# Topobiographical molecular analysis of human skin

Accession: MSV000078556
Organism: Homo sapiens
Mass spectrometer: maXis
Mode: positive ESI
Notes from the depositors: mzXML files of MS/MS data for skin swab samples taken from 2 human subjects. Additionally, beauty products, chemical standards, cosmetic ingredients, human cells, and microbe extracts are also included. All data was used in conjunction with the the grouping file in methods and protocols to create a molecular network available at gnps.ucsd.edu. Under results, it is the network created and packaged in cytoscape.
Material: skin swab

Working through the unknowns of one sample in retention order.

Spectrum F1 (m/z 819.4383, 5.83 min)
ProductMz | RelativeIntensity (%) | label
803.436 | 13 | 
802.429 | 34 | 
801.425 | 100 | C35H70NaO16S+ (loss of H2O)
730.368 | 12 | 
729.363 | 13 | 
674.385 | 8 | 
673.375 | 9 | 
602.324 | 23 | 
601.318 | 46 | C27H53O12S+
529.268 | 17 | C23H45O11S+
524.185 | 9 | 
491.281 | 6 | C22H44NaO10+
474.276 | 7 | 
473.273 | 25 | 
419.230 | 11 | 
402.220 | 17 | 
401.215 | 63 | 
273.168 | 35 | 
255.160 | 12 | C14H23O4+
202.113 | 11 | 
201.111 | 99 | 
183.102 | 10 | C10H15O3+
155.109 | 6 | 
129.054 | 23 | C6H9O3+
112.045 | 6 | 
111.043 | 29 | 
105.031 | 7 | 
101.059 | 18 | C5H9O2+
Assignment: Ion formula probably C35H72NaO17S+. This ion alone may not settle the call.

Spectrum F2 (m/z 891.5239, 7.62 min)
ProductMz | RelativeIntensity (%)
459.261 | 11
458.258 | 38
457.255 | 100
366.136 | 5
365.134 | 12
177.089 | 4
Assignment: Ion C50H76NaO12+, likely [2M+Na]+ of C25H38O6; structure open. This ion alone may not settle the call.

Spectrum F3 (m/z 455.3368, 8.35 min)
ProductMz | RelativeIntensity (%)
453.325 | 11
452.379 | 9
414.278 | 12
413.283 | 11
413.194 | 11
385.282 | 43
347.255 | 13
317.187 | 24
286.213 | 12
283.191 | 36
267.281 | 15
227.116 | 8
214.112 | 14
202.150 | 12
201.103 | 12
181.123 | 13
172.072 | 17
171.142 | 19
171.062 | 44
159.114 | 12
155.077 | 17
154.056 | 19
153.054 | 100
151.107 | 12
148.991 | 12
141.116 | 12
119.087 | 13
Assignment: Ion formula probably C26H47O6+. This ion alone may not settle the call. Some main peaks are unassigned, so the spectrum may be mixed.

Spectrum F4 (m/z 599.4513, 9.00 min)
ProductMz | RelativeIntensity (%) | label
523.401 | 19 | C31H55O6+ (loss of C3H8O2)
473.298 | 13 | 
412.273 | 12 | 
411.272 | 63 | C23H39O6+
339.196 | 11 | C15H31O8+
338.198 | 22 | 
337.199 | 10 | 
330.161 | 11 | 
329.157 | 12 | C16H25O7+
328.256 | 19 | 
327.252 | 100 | C19H35O4+
299.148 | 31 | C15H23O6+
282.131 | 20 | 
281.139 | 24 | C15H21O5+
265.121 | 10 | C18H17O2+
264.121 | 21 | 
255.193 | 29 | C15H27O3+
225.075 | 30 | C11H13O5+
207.065 | 19 | C11H11O4+
201.110 | 17 | C10H17O4+
183.099 | 11 | C10H15O3+
177.089 | 34 | C11H13O2+
150.091 | 10 | 
141.112 | 15 | 
133.063 | 15 | C9H9O+
129.053 | 32 | C6H9O3+
111.044 | 20 | C6H7O2+
105.033 | 14 | C7H5O+
Assignment: Ion C34H63O8+, likely [M+H]+ of C34H62O8; structure open. Class: Fatty Acyls.

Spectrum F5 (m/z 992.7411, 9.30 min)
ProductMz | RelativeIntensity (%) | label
992.739 | 100 | C57H102NO12+ (precursor)
686.459 | 8 | 
685.464 | 21 | 
664.488 | 8 | 
663.493 | 7 | C36H71O10+
647.480 | 6 | C39H67O7+
645.471 | 17 | C39H65O7+
628.471 | 7 | C35H66NO8+
375.255 | 7 | 
369.253 | 6 | C28H33+
335.219 | 14 | C20H31O4+
296.225 | 8 | 
295.225 | 11 | C18H31O3+
292.235 | 7 | 
277.218 | 8 | C18H29O2+
251.163 | 5 | C15H23O3+
241.143 | 8 | C13H21O4+
231.209 | 12 | C17H27+
189.165 | 8 | C14H21+
168.102 | 5 | C9H14NO2+
163.108 | 6 | 
158.110 | 5 | 
157.104 | 5 | 
145.095 | 7 | 
121.097 | 7 | 
113.097 | 12 | C7H13O+
106.083 | 6 | 
91.053 | 8 | C7H7+
Assignment: Ion formula probably C57H102NO12+.
